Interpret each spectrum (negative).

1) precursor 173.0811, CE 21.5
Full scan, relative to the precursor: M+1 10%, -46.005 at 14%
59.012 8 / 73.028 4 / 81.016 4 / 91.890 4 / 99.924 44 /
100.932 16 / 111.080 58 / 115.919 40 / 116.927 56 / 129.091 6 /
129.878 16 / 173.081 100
Reads as inorganic or metal-containing ion. (p = 0.80). Elutes at 8.1 min.

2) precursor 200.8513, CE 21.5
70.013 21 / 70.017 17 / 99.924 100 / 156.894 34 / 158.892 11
Reads as inorganic or metal-containing ion. This scan alone may not settle the call. (p = 0.78) The spectrum may be mixed. Elutes at 8.1 min.

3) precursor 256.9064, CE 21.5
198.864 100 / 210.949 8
Reads as inorganic or metal-containing ion. This scan alone may not settle the call. (p = 0.78). Elutes at 8.1 min.

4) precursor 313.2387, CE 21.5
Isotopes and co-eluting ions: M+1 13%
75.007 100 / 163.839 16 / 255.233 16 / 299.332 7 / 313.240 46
Ion C18H33O4-, likely [M-H]- of C18H34O4; structure open. Much of the strong signal is not assigned to this ion. Elutes at 8.1 min.

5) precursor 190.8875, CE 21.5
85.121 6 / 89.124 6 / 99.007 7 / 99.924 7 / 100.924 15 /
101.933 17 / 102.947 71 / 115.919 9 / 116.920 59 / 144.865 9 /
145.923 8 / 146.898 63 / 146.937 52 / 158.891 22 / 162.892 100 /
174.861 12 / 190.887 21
Reads as inorganic or metal-containing ion. (p = 0.80) The spectrum may be mixed. Elutes at 8.1 min.

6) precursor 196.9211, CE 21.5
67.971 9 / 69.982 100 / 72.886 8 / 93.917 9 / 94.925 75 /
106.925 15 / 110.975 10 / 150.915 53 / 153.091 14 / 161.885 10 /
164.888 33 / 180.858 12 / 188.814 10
Reads as inorganic or metal-containing ion. (p = 0.80). Elutes at 8.1 min.

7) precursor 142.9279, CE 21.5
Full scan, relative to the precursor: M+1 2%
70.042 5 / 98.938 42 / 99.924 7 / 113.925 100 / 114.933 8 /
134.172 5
Reads as inorganic or metal-containing ion. (p = 0.80). Elutes at 8.1 min.

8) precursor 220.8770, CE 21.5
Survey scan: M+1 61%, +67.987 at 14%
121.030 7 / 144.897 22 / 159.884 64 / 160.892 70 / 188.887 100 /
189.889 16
Reads as inorganic or metal-containing ion. (p = 0.80). Elutes at 8.1 min.

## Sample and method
Organism: Solanum lycopersicum
Acquired on: Thermo Q Exactive Plus Orbitrap
Run details: method: C30 reversed phase, negative mode; strain: Moneymaker; treatment: hypoxia (48 h waterlogging); extract: isopropanol/chloroform/methanol lipid extraction; material: roots; chromatography: Reversed phase; Thermo Accucore C30 (150 x 2.1mm,2.6um)
Data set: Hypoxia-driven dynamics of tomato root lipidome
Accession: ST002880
